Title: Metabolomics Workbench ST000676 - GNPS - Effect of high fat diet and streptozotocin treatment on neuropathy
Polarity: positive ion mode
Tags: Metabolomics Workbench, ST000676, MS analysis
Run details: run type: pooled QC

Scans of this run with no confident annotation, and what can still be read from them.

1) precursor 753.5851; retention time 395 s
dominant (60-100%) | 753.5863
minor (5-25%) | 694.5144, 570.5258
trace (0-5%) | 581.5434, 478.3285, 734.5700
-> C41H83N2NaO6P+; most likely C41H83N2O6P as [M+Na]+. No structure assigned. Likely class: Sphingolipids. Confidence 0.84.
Annotated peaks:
- m/z 570.5258 C38H68NO2+
- m/z 694.5144 C38H74NNaO6P+
- m/z 753.5863 C41H83N2NaO6P+ (precursor)

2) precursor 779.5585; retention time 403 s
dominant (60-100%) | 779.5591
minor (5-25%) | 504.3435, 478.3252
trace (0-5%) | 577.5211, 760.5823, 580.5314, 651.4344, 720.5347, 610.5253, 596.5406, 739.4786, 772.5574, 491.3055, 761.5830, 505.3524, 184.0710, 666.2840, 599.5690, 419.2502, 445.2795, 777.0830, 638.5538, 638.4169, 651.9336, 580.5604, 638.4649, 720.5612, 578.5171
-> Ion formula probably C43H81NaO8P+. Another ion of the same compound would help confirm this.

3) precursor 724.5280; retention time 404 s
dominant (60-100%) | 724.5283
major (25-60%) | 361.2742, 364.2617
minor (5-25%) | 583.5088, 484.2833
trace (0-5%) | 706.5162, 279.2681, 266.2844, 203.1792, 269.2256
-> A weak lead: PE O-36:5, C41H74NO7P, [M+H]+. Confidence 0.59.
Annotated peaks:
- m/z 203.1792 C15H23+
- m/z 266.2844 C18H36N+
- m/z 279.2681 C19H35O+
- m/z 361.2742 C23H37O3+
- m/z 484.2833 C25H43NO6P+
- m/z 583.5088 C39H67O3+
- m/z 706.5162 C41H73NO6P+
- m/z 724.5283 C41H75NO7P+ (precursor)

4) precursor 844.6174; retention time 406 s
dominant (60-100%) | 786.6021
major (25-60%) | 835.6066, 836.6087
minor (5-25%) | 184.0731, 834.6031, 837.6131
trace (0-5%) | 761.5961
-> Ion formula probably C48H88NNaO7P+. This scan alone may not settle the call. Much of the strong signal is not assigned to this ion.

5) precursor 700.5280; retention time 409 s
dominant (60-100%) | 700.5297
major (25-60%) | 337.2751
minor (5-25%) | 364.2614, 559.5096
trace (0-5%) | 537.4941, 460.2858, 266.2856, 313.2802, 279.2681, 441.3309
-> A weak lead: PE O-34:3, C39H74NO7P, [M+H]+. Confidence 0.58.
Annotated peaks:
- m/z 266.2856 C18H36N+
- m/z 337.2751 C21H37O3+
- m/z 559.5096 C37H67O3+
- m/z 700.5297 C39H75NO7P+ (precursor)

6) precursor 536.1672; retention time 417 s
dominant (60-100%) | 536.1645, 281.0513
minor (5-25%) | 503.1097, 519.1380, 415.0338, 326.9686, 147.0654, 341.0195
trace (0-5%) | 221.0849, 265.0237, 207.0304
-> Likely siloxane background ion. Confidence 0.95.

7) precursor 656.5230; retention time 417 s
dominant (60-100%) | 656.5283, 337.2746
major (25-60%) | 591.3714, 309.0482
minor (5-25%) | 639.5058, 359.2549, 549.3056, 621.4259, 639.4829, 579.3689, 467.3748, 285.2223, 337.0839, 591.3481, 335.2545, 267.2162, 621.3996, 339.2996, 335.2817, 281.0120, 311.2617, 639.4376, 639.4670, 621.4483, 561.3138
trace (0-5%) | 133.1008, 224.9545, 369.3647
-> Ion formula probably C41H70NO5+.

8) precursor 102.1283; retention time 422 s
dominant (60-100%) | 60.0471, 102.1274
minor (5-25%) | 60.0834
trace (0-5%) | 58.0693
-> Ion formula probably C6H16N+. Much of the strong signal is not assigned to this ion.

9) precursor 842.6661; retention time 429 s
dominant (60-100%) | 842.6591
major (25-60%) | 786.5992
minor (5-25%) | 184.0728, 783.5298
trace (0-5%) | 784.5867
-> C48H93NO8P+; most likely C48H92NO8P as [M+H]+. No structure assigned. Likely class: Glycerophospholipids. Confidence 0.83.
Annotated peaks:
- m/z 184.0728 C5H15NO4P+
- m/z 786.5992 C44H85NO8P+
- m/z 842.6591 C48H93NO8P+ (precursor)

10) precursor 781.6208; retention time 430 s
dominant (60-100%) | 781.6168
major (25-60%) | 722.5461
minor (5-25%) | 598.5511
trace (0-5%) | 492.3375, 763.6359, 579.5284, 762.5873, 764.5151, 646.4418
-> C43H87N2NaO6P+; most likely C43H87N2O6P as [M+Na]+. No structure assigned. Likely class: Sphingolipids. Confidence 0.95.
Annotated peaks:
- m/z 722.5461 C40H78NNaO6P+
- m/z 781.6168 C43H87N2NaO6P+ (precursor)

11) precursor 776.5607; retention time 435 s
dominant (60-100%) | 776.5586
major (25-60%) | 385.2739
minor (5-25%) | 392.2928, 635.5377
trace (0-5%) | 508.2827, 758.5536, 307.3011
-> A weak lead: PE O-40:7, C45H78NO7P, [M+H]+. Confidence 0.51.
Annotated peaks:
- m/z 385.2739 C25H37O3+
- m/z 508.2827 C27H43NO6P+
- m/z 776.5586 C45H79NO7P+ (precursor)

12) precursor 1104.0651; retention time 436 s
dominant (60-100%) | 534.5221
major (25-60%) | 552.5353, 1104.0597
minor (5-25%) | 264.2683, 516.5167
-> Ion formula probably C70H139N2O6+. Much of the strong signal is not assigned to this ion.

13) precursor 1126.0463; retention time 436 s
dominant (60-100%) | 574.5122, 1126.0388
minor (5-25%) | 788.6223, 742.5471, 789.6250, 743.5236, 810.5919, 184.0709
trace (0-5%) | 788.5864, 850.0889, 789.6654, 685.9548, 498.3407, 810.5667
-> Ion formula probably C70H138N2NaO6+. Another ion of the same compound would help confirm this. Much of the strong signal is not assigned to this ion.

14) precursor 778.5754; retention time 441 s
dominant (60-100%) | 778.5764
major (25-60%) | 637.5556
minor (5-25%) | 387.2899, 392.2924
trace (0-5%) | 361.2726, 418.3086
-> A weak lead: PE O-40:6, C45H80NO7P, [M+H]+. Confidence 0.54.
Annotated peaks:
- m/z 361.2726 C23H37O3+
- m/z 387.2899 C25H39O3+
- m/z 637.5556 C43H73O3+
- m/z 778.5764 C45H81NO7P+ (precursor)

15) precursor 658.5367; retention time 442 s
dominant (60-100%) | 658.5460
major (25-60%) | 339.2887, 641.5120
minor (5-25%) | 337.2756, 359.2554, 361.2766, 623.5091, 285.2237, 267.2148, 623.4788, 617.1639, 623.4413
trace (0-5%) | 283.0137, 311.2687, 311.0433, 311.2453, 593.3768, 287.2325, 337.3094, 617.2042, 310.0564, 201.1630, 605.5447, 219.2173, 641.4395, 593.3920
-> Mass differences fit NH3 to 641.5120. Ranked ion formulas (unconfirmed): C36H72N3O7+, score 0.69. Top candidate: [M+NH4]+ of C36H68N2O7. Assuming C36H72N3O7+: fragment formulas: 641.5120 C36H69N2O7+, 359.2554 C18H35N2O5+, 339.2887 C21H39O3+, 337.3094 C22H41O2+, 311.2687 C18H35N2O2+, 287.2325 C15H31N2O3+, 201.1630 C15H21+. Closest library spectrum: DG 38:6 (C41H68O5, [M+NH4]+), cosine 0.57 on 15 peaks; too weak to name it.

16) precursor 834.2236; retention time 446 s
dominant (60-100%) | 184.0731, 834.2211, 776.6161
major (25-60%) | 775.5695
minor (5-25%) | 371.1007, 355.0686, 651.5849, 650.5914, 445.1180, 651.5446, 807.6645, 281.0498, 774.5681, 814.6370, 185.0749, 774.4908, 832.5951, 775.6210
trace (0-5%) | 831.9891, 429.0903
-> Likely siloxane background ion. This scan alone may not settle the call. Confidence 0.92.

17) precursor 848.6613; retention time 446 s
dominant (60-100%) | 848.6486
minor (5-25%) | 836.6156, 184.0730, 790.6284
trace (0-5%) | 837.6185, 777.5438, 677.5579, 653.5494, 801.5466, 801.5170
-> Ion formula probably C47H92N3NaO6P+. Another ion of the same compound would help confirm this.

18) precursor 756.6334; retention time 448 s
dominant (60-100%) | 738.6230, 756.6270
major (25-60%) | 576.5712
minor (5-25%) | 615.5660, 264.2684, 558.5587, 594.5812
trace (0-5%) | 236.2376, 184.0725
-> Mass differences fit H2O to 738.6230, C6H12O6 to 576.5712. Ranked ion formulas (unconfirmed): C42H87NNaO8+, score 0.12. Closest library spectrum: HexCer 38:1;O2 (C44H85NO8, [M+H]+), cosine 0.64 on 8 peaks; too weak to name it.

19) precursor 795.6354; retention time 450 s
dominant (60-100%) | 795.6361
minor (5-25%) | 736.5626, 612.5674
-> C44H89N2NaO6P+; most likely C44H89N2O6P as [M+Na]+. No structure assigned. Likely class: Sphingolipids. Confidence 0.95.
Annotated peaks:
- m/z 736.5626 C41H80NNaO6P+
- m/z 795.6361 C44H89N2NaO6P+ (precursor)
